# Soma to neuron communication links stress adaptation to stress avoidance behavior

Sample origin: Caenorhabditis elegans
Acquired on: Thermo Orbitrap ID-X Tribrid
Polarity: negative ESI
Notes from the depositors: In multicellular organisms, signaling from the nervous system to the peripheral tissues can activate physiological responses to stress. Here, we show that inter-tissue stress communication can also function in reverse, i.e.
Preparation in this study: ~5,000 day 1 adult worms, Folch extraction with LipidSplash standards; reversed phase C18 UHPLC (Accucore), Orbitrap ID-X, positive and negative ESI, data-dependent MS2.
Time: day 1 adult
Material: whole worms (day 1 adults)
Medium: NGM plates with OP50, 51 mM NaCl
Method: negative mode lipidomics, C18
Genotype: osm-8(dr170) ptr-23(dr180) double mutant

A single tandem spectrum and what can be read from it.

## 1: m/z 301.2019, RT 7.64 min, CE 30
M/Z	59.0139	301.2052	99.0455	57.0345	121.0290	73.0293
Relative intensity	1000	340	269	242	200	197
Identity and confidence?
Tentative composition C16H29O5-. The spectrum may be mixed.
Peak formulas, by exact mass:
301.2052 = precursor
121.0290 = C7H5O2-
99.0455 = C5H7O2-
73.0293 = C3H5O2-
59.0139 = C2H3O2-
57.0345 = C3H5O-
